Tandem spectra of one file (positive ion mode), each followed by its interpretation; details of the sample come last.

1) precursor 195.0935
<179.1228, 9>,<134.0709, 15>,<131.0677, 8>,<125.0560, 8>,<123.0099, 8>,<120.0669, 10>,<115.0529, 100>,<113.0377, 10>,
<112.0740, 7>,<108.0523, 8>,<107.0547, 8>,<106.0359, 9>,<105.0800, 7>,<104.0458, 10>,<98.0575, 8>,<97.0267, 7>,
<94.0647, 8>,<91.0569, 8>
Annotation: Tentative formulas, best first: C13H11N2+ (score 0.11, explains 29%). Elutes at 7.2 min.

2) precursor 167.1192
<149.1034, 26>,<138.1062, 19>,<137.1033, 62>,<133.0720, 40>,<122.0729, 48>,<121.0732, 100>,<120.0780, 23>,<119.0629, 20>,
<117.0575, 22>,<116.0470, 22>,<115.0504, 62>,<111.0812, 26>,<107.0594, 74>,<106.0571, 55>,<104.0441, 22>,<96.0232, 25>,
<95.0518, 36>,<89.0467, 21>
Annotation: Best ion formula, uncertain: C9H15N2O+. A better scan would help confirm this. Much of the strong signal is not assigned to this ion. Elutes at 7.2 min.

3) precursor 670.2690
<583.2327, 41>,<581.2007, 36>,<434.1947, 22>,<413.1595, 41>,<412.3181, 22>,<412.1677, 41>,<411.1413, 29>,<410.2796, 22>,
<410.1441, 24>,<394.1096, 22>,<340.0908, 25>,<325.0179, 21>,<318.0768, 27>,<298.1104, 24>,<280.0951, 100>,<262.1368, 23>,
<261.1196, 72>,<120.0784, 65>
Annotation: Tentative formulas, best first: C31H44NO15+ (score 0.17, explains 95%); C26H44N3O17+ (score 0.11, explains 100%). Elutes at 7.3 min.

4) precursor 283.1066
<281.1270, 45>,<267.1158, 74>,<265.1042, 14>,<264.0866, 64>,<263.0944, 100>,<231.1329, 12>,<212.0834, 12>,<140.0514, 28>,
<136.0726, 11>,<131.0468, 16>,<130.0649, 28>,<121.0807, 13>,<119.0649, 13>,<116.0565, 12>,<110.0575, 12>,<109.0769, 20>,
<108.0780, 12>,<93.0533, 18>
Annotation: Small ions: 109.0769 C6H9N2+, 93.0533 C3H9O3+. Elutes at 7.3 min.

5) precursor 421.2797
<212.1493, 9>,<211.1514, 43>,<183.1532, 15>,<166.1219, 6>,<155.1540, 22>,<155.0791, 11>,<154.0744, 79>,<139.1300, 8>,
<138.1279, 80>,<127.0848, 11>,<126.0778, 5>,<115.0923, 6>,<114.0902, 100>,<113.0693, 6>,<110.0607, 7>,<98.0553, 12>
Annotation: Best ion formula, uncertain: C22H37N4O4+. Elutes at 7.5 min.
Ranked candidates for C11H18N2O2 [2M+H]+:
Cyclo(proline-leucine), CC(C)CC1NC(=O)C2CCCN2C1=O (0.30)
none of these (0.70)
Peak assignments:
110.0607 C6H8NO+
113.0693 C5H9N2O+
114.0902 C6H12NO+
127.0848 C6H11N2O+
138.1279 C9H16N+
155.1540 C9H19N2+
166.1219 C10H16NO+

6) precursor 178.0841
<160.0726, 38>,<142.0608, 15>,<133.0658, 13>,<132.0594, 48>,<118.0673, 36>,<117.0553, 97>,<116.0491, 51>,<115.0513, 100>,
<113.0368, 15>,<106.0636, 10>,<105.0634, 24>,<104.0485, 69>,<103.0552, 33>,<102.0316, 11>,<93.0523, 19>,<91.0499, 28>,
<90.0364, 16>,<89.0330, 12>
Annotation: Neutral losses: H2O to 160.0726, 2 H2O to 142.0608. Tentative formulas, best first: C8H13NNaO2+ (score 0.09, explains 69%). Elutes at 7.6 min.

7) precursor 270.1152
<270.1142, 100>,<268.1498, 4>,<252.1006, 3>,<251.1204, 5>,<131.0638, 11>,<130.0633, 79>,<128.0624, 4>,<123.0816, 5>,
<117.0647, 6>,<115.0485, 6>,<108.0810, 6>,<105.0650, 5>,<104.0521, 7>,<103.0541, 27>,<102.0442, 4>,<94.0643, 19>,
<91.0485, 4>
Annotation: Small ions: 123.0816 C8H11O+, 108.0810 C7H10N+. Elutes at 7.6 min.

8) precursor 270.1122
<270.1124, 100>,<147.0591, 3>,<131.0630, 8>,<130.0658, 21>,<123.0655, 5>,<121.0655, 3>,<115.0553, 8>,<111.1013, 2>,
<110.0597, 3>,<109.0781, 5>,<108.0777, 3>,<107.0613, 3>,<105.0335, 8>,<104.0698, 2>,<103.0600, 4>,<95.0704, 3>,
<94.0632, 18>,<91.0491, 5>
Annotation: Best ion formula, uncertain: C16H16NO3+. Elutes at 7.7 min.
Peak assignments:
94.0632 C6H8N+
104.0698 C4H10NO2+
105.0335 C7H5O+
110.0597 C6H8NO+
115.0553 C9H7+
121.0655 C8H9O+
130.0658 C9H8N+
270.1124 precursor

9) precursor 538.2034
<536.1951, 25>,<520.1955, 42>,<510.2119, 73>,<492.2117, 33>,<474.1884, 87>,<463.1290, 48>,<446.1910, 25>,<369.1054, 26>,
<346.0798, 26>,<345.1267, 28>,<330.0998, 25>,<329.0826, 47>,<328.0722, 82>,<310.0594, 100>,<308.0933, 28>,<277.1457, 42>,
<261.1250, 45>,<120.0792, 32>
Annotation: Neutral losses: CH2O2 + H2O to 474.1884. Tentative formulas, best first: C24H37NNaO9S+ (score 0.28, explains 100%). Elutes at 7.8 min.

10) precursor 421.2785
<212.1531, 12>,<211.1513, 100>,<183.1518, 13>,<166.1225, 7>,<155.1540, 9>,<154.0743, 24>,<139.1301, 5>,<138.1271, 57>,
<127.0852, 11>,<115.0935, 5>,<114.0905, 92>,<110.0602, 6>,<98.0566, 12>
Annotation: Best ion formula, uncertain: C22H37N4O4+. Elutes at 7.8 min.
Ranked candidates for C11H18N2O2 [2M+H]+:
Cyclo(proline-leucine), CC(C)CC1NC(=O)C2CCCN2C1=O (0.30)
none of these (0.70)
Peak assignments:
110.0602 C6H8NO+
114.0905 C6H12NO+
127.0852 C6H11N2O+
138.1271 C9H16N+
155.1540 C9H19N2+
166.1225 C10H16NO+

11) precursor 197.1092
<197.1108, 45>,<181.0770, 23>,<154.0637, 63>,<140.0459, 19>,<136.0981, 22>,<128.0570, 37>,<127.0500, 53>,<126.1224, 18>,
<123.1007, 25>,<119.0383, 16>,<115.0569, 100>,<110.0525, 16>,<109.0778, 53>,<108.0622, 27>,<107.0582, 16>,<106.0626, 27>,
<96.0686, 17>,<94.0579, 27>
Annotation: Best ion formula, uncertain: C13H13N2+. A better scan would help confirm this. Much of the strong signal is not assigned to this ion. Elutes at 7.9 min.

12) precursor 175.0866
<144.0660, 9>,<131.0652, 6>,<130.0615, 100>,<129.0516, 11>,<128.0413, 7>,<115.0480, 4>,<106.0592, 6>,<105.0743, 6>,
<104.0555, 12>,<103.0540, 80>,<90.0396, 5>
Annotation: Ion formula C10H11N2O+; adduct and structure open. A better scan would help confirm this. Much of the strong signal is not assigned to this ion. Elutes at 7.9 min.

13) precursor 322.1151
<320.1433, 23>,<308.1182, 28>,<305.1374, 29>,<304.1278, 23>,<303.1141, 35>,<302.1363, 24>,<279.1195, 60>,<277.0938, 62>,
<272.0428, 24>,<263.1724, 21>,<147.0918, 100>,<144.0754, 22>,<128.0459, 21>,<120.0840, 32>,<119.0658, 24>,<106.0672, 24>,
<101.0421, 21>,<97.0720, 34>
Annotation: Neutral losses: CH3NO to 277.0938. Elutes at 7.9 min.

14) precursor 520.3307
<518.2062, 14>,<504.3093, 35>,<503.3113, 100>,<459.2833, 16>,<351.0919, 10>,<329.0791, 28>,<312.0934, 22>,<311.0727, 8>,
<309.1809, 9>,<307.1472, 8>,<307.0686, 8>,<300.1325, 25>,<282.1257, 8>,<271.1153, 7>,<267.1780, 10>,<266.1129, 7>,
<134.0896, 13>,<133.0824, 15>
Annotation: Best ion formula, uncertain: C22H50NO12+. A better scan would help confirm this. Elutes at 7.9 min.

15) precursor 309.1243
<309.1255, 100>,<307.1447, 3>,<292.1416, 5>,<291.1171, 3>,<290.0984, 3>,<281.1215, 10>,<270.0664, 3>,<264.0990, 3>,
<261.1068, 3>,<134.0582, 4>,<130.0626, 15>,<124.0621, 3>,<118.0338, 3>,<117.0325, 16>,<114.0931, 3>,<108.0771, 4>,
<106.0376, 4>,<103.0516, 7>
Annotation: Neutral losses: CH3NO to 264.0990. Elutes at 8.0 min.

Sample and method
Organism or sample type: Bacteria (unidentified marine isolate)
Mass spectrometer: micrOTOF-Q II
Insecticidal activity class: C
Method: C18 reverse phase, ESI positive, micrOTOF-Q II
Medium: A1 liquid medium
Material: bacterial culture extract
Extract: ethyl acetate
Project: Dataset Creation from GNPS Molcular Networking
Tags: Marine, Bacteria
